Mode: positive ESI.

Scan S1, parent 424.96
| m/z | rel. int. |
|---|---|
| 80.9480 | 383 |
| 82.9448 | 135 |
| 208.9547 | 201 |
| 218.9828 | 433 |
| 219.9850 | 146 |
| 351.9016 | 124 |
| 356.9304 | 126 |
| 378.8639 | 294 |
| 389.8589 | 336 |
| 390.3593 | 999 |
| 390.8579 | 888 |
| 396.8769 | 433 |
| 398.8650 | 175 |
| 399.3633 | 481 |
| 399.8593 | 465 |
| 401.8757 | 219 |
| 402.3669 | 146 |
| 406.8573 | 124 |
Likely inorganic or metal-containing ion. Confidence 0.65. Retention 0.6 min.

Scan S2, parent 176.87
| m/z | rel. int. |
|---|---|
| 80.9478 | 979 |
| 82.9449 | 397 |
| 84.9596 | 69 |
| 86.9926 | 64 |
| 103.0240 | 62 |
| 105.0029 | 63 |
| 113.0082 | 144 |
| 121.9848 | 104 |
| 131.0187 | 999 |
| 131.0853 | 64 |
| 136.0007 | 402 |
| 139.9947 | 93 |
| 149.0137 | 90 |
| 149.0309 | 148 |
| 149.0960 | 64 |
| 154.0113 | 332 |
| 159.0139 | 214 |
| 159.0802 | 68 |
Formula: undetermined. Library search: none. Retention 0.8 min.

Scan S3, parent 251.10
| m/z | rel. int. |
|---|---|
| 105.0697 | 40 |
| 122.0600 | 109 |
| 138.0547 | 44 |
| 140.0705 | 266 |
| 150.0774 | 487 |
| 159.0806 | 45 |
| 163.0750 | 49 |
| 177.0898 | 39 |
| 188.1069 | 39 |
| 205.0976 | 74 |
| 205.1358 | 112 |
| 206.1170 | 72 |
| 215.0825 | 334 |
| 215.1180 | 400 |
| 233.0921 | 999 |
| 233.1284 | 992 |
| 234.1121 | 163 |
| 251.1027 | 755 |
Small ions: 150.0774 C6H8N5+, 140.0705 C7H10NO2+, 122.0600 C7H8NO+. Formula: undetermined. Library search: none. Retention 2.7 min.

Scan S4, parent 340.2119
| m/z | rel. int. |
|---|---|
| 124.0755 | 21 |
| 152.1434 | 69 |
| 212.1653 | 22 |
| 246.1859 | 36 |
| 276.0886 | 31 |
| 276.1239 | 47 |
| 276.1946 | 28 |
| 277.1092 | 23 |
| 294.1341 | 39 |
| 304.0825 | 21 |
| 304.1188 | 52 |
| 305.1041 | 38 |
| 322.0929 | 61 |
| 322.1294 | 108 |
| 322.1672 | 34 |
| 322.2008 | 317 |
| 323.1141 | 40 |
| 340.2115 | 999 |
Small ions: 152.1434 C10H18N+, 124.0755 C7H10NO+. Formula: undetermined. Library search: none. Retention 3.1 min.

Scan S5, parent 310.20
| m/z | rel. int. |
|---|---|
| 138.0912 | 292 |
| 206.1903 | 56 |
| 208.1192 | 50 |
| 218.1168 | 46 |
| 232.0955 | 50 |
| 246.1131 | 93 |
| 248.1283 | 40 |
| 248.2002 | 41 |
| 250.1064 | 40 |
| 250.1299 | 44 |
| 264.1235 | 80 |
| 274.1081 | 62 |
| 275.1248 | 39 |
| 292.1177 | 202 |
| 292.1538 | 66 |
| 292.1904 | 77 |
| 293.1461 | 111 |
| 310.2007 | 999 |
Small ions: 138.0912 C8H12NO+. Formula: undetermined. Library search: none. Retention 4.0 min.

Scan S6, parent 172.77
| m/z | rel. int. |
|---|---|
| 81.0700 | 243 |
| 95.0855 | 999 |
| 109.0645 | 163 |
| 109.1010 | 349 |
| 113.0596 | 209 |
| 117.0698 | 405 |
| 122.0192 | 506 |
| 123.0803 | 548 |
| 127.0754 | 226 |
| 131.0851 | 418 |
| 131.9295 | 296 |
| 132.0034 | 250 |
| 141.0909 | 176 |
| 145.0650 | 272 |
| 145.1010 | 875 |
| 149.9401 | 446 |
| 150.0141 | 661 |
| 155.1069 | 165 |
Formula: undetermined. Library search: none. Retention 5.3 min.

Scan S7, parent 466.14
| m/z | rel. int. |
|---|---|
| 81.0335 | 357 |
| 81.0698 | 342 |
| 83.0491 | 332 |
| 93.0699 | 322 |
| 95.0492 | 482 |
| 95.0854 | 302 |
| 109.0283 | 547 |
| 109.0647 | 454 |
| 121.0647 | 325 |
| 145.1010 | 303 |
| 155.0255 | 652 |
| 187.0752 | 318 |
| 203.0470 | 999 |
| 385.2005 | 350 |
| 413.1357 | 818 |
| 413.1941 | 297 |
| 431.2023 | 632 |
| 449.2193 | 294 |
Small ions: 121.0647 C8H9O+, 109.0647 C7H9O+, 109.0283 C6H5O2+, 95.0854 C7H11+, 95.0492 C6H7O+, 93.0699 C7H9+, 83.0491 C5H7O+, 81.0698 C6H9+, 81.0335 C5H5O+. Formula: undetermined. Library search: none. Retention 7.7 min.

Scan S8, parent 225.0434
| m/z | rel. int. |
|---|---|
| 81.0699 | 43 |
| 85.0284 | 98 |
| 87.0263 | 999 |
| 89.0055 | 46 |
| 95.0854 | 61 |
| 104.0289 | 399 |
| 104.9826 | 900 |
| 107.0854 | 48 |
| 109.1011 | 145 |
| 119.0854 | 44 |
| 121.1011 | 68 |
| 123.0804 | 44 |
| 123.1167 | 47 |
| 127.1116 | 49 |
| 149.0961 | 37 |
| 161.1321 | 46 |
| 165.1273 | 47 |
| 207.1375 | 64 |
Small ions: 85.0284 C4H5O2+. Formula: undetermined. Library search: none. Retention 7.8 min.

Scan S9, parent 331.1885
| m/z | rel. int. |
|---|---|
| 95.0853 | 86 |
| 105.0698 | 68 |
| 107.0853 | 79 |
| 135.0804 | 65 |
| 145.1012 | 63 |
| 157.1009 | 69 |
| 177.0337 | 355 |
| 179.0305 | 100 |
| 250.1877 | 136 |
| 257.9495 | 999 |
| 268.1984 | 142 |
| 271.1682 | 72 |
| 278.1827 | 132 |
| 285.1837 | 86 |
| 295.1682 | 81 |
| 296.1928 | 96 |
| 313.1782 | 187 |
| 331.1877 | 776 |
Small ions: 157.1009 C12H13+, 135.0804 C9H11O+, 107.0853 C8H11+, 105.0698 C8H9+, 95.0853 C7H11+. Formula: undetermined. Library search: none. Retention 8.7 min.

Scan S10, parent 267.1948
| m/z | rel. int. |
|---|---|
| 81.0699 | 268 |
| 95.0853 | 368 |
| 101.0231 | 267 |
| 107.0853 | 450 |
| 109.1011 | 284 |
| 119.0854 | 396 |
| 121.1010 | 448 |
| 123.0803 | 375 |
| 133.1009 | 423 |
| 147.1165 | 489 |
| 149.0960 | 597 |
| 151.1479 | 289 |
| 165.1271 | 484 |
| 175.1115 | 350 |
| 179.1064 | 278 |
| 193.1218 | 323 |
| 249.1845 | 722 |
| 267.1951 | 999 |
Small ions: 165.1271 C11H17O+, 151.1479 C11H19+, 149.0960 C10H13O+, 147.1165 C11H15+, 133.1009 C10H13+, 123.0803 C8H11O+, 121.1010 C9H13+, 119.0854 C9H11+, 109.1011 C8H13+, 107.0853 C8H11+, 101.0231 C4H5O3+, 95.0853 C7H11+, 81.0699 C6H9+. Formula: undetermined. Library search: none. Retention 8.7 min.

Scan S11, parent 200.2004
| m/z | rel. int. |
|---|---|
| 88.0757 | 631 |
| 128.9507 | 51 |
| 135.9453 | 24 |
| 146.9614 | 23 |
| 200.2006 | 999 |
Small ions: 88.0757 C4H10NO+. Formula: undetermined. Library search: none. Retention 9.6 min.

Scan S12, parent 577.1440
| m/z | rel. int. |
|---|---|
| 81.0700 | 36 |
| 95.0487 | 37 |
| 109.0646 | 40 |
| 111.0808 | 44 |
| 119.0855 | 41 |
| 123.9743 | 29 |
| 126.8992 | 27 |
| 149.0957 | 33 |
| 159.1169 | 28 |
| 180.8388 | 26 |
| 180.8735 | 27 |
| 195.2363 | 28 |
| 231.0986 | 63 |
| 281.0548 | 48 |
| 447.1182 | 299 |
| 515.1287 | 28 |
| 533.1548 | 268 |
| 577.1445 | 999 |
Small ions: 159.1169 C12H15+, 149.0957 C10H13O+, 119.0855 C9H11+, 111.0808 C7H11O+, 109.0646 C7H9O+, 95.0487 C6H7O+, 81.0700 C6H9+. Formula: undetermined. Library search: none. Retention 9.9 min.

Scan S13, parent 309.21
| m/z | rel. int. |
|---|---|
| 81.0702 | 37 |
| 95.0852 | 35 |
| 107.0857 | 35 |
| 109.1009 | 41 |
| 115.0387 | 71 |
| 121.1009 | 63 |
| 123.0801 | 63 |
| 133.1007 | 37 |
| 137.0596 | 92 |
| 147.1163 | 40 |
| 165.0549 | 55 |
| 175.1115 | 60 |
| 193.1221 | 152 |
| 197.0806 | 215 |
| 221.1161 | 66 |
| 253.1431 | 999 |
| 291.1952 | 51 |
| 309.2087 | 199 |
Small ions: 121.1009 C9H13+. Formula: undetermined. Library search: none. Retention 9.9 min.

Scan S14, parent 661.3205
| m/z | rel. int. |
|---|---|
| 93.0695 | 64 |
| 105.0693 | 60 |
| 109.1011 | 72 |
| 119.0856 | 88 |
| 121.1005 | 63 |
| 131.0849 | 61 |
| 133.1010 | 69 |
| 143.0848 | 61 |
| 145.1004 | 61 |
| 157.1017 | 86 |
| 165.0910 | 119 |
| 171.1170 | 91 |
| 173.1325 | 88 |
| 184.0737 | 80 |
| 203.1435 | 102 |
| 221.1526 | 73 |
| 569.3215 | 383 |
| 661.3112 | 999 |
Small ions: 173.1325 C13H17+, 171.1170 C13H15+, 165.0910 C10H13O2+, 133.1010 C10H13+, 131.0849 C10H11+, 121.1005 C9H13+, 119.0856 C9H11+, 109.1011 C8H13+, 105.0693 C8H9+, 93.0695 C7H9+. Formula: undetermined. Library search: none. Retention 9.9 min.

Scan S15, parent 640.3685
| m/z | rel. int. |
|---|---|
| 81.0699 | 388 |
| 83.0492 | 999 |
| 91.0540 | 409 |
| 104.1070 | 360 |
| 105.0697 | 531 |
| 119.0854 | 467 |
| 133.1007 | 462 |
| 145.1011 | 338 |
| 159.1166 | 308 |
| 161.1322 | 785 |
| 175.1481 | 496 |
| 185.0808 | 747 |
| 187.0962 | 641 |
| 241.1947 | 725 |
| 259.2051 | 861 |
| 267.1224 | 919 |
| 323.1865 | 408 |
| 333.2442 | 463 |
Small ions: 161.1322 C12H17+, 159.1166 C12H15+, 133.1007 C10H13+, 119.0854 C9H11+, 105.0697 C8H9+, 104.1070 C5H14NO+, 91.0540 C7H7+, 83.0492 C5H7O+, 81.0699 C6H9+. Often a marker: 104.1070 (choline), 91.0540 (benzyl or tropylium); isomers are possible. Formula: undetermined. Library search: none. Retention 10.2 min.

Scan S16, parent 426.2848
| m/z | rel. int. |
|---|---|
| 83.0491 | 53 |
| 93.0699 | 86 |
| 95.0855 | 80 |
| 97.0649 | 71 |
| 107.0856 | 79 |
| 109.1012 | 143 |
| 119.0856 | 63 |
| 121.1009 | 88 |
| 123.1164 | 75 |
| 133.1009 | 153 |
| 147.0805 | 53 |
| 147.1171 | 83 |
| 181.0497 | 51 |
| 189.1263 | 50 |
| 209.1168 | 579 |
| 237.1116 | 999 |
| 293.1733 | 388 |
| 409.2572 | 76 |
Small ions: 147.1171 C11H15+, 133.1009 C10H13+, 123.1164 C9H15+, 121.1009 C9H13+, 119.0856 C9H11+, 109.1012 C8H13+, 107.0856 C8H11+, 97.0649 C6H9O+, 95.0855 C7H11+, 93.0699 C7H9+, 83.0491 C5H7O+. Formula: undetermined. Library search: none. Retention 10.5 min.

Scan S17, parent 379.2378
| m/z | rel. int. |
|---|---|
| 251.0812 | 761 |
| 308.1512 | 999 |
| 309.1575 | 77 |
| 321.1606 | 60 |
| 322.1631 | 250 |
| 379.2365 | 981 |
Formula: undetermined. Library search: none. Retention 11.8 min.
